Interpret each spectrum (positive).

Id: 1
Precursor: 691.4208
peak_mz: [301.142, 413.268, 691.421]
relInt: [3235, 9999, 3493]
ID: Best ion formula, uncertain: C40H60NaO8+. A better scan would help confirm this. (p = 0.78). Retention 238 s.

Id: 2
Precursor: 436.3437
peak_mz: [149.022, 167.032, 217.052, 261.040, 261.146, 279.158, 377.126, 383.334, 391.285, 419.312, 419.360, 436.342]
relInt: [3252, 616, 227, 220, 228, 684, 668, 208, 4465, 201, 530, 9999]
label: [null, null, null, null, null, "C16H23O4+ (C10H23N lost)", null, null, "C24H39O4+ (C2H7N lost)", null, null, "C26H46NO4+ (precursor)"]
ID: Best ion formula, uncertain: C26H46NO4+. Another ion of the same compound would help confirm this. (p = 0.63). Retention 240 s.

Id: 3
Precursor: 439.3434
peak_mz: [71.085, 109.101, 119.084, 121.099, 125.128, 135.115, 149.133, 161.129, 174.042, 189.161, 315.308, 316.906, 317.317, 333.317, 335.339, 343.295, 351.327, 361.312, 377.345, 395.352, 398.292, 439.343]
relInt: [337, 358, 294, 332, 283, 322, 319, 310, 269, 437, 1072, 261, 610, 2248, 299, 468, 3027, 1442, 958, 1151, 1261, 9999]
label: ["C5H11+", "C8H13+", null, null, null, null, "C11H17+", null, null, null, null, null, null, "C23H41O+ (C3H6O4 lost)", null, null, "C23H43O2+ (C3H4O3 lost)", "C24H41O2+ (C2H6O3 lost)", null, "C25H47O3+ (CO2 lost)", null, "C26H47O5+ (precursor)"]
ID: C26H47O5+; most likely C26H46O5 as [M+H]+. No structure assigned. A better scan would help confirm this. (p = 0.86). Retention 243 s.
Chance of each structure for C26H46O5 [M+H]+: 0.37 CCCCCCCCCCCCCCCCCC=C1CC(CO)(COC(C)=O)OC1=O; 0.63 something else

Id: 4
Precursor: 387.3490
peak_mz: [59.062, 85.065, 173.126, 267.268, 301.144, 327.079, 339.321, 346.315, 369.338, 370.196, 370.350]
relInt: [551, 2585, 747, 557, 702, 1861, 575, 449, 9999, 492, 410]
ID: Neutral losses: H2O to 369.338. Tentative formulas, best first: C23H47O4+, score 0.92. Top candidate: [M+H]+ of C23H46O4. Assuming C23H47O4+: peaks explained: 369.338 C23H45O3+, 267.268 C18H35O+, 85.065 C5H9O+. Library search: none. Retention 245 s.

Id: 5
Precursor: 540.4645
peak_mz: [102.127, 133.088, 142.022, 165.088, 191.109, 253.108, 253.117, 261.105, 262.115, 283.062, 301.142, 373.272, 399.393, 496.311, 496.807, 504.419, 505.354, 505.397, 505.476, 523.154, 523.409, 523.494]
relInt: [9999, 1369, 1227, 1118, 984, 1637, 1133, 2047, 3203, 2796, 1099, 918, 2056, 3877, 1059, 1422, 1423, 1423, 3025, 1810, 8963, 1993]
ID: Best ion formula, uncertain: C32H62NO5+. The call may need more than this one scan. Retention 246 s.

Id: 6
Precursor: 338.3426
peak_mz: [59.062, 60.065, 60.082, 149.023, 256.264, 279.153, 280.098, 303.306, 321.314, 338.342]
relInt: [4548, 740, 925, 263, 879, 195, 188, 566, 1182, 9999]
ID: Ion formula C22H44NO+; adduct and structure open. Retention 251 s.

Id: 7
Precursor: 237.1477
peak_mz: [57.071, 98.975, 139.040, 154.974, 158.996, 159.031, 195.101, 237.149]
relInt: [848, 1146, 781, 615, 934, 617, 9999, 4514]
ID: Neutral losses: C3H6 to 195.101. Small ions: 139.040 C7H7O3+. No confident formula. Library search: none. Retention 254 s.

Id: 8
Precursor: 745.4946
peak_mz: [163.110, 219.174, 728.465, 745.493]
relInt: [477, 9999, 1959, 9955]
label: [null, "C15H23O+", "C44H62N3O6+ (NH3 lost)", "C44H65N4O6+ (precursor)"]
ID: Tentatively CC(C)(C)c1cc(Cn2c(=O)n(Cc3cc(C(C)(C)C)c(O)c(C(C)(C)C)c3)c(=O)n(Cc3cc(C(C)(C)C)c(O)c(C(C)(C)C)c3)c2=O)ccc1O (C44H61N3O6, [M+NH4]+). (p = 0.67). Retention 255 s.
Chance of each structure for C44H61N3O6 [M+NH4]+: 0.67 CC(C)(C)c1cc(Cn2c(=O)n(Cc3cc(C(C)(C)C)c(O)c(C(C)(C)C)c3)c(=O)n(Cc3cc(C(C)(C)C)c(O)c(C(C)(C)C)c3)c2=O)ccc1O; 0.33 something else

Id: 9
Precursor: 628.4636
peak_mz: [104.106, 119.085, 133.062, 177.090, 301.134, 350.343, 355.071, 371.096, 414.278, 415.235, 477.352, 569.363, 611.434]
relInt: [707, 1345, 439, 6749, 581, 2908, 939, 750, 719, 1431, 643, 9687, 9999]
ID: Neutral losses: NH3 to 611.434. Small ions: 119.085 C9H11+, 104.106 C5H14NO+. No confident formula. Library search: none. Retention 260 s.

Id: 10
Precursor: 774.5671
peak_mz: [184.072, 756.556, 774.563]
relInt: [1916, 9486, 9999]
label: ["C5H15NO4P+", "C42H79NO8P+ (H2O lost)", "C42H81NO9P+ (precursor)"]
ID: Probably PC 34:2;O, C42H80NO9P, as [M+H]+. (p = 0.80). Retention 264 s.

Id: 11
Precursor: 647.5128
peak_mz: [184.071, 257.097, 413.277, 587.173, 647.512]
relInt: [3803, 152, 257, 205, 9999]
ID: Best ion formula, uncertain: C35H72N2O6P+. A better scan would help confirm this. Retention 266 s.

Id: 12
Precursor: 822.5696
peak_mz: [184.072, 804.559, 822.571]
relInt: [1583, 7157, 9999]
label: ["C5H15NO4P+", "C46H79NO8P+ (H2O lost)", "C46H81NO9P+ (precursor)"]
ID: C46H81NO9P+; most likely C46H80NO9P as [M+H]+. No structure assigned. Class: Glycerophospholipids. (p = 0.95). Retention 269 s.

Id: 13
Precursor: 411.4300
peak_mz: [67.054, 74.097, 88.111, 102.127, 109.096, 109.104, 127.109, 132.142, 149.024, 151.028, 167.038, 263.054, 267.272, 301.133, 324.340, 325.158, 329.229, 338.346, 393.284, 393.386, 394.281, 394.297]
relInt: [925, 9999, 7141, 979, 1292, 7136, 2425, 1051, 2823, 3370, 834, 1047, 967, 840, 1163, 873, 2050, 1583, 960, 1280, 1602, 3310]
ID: Small ions: 102.127 C6H16N+, 88.111 C5H14N+, 74.097 C4H12N+, 67.054 C5H7+. No confident formula. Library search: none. Retention 272 s.

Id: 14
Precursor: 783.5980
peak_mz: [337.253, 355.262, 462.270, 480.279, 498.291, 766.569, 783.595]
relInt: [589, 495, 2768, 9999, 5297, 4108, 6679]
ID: C44H83N2O7S+; most likely C44H79NO7S as [M+NH4]+. No structure assigned. Retention 273 s.

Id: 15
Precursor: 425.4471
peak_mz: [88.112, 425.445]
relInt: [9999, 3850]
label: ["C5H14N+", "C27H57N2O+ (precursor)"]
ID: Best ion formula, uncertain: C27H57N2O+. A better scan would help confirm this. (p = 0.78). Retention 275 s.

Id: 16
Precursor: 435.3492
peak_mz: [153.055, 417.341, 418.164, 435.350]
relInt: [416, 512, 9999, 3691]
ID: Best ion formula, uncertain: C27H47O4+. A better scan would help confirm this. Some main peaks are unassigned, so the spectrum may be mixed. Retention 275 s.

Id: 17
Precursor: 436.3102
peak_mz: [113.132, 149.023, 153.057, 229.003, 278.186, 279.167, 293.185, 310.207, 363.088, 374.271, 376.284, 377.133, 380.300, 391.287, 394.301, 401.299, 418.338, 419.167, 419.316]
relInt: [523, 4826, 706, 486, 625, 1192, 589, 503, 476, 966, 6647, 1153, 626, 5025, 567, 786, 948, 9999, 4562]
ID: Neutral losses: CH3NO to 391.287. Small ions: 113.132 C8H17+. No confident formula. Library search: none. Retention 276 s.

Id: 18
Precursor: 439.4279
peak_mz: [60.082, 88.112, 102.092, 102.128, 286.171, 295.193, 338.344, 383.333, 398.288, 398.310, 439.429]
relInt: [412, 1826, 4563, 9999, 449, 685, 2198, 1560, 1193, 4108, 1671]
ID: Small ions: 102.128 C6H16N+, 102.092 C5H12NO+, 88.112 C5H14N+. No confident formula. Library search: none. Retention 276 s.

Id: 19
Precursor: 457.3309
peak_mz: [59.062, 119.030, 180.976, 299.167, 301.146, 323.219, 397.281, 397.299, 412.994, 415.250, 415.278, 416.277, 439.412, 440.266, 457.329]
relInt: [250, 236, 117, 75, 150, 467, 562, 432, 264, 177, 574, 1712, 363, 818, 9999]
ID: Best ion formula, uncertain: C27H46NaO4+. Another ion of the same compound would help confirm this. Retention 276 s.

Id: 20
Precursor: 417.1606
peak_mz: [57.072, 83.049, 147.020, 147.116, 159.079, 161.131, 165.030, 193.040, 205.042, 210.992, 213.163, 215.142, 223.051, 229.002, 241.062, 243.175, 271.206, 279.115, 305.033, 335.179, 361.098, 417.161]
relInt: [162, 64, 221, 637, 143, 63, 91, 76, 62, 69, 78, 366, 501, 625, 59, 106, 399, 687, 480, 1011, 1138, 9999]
label: [null, "C5H7O+", "C5H8O3P+", "C11H15+", "C11H11O+", null, null, null, null, "C5H9O5P2+ (piece *P1OCC2(CO1)COP(O)OC2)", "C16H21+", "C15H19O+", "C11H12O3P+ (C8H19O3P lost)", "C5H11O6P2+ (piece *OP1OCC2(COP(O)OC2)CO1)", null, "C17H23O+ (C2H8O5P2 lost)", null, "C15H20O3P+ (C4H11O3P lost)", "C11H15O6P2+ (C8H16 lost)", "C19H28O3P+ (H3O3P lost)", "C15H23O6P2+ (C4H8 lost)", "C19H31O6P2+ (precursor)"]
ID: [M+H]+ of C19H30O6P2, probably CC(C)(C)c1ccc(OP2OCC3(COP(O)OC3)CO2)c(C(C)(C)C)c1. (p = 0.79). Retention 277 s.
Chance of each structure for C19H30O6P2 [M+H]+: 0.79 CC(C)(C)c1ccc(OP2OCC3(COP(O)OC3)CO2)c(C(C)(C)C)c1; 0.21 something else

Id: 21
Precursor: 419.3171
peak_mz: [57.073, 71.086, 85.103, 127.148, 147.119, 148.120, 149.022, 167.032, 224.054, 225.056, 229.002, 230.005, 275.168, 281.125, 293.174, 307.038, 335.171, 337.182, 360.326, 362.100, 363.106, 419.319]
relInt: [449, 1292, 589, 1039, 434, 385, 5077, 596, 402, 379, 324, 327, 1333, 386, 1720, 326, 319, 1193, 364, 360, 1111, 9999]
label: [null, "C5H11+", null, "C9H19+", null, null, "C8H5O3+", null, null, null, null, null, null, null, "C17H25O4+ (C9H18 lost)", null, null, null, null, null, null, "C26H43O4+ (precursor)"]
ID: C26H43O4+; most likely C26H42O4 as [M+H]+. No structure assigned. A better scan would help confirm this. (p = 0.73). Retention 277 s.

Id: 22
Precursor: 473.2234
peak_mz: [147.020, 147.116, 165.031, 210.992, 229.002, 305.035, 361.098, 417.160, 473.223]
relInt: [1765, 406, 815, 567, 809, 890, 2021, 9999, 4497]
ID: Neutral losses: C4H8 to 417.160. Tentative formulas, best first: C23H39O6P2+, score 0.13. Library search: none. Retention 278 s.

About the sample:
Organism or sample type: Mus musculus
Run details: time: 24 weeks of age; strain: C57BL/6; material: plasma; treatment: control diet
Title: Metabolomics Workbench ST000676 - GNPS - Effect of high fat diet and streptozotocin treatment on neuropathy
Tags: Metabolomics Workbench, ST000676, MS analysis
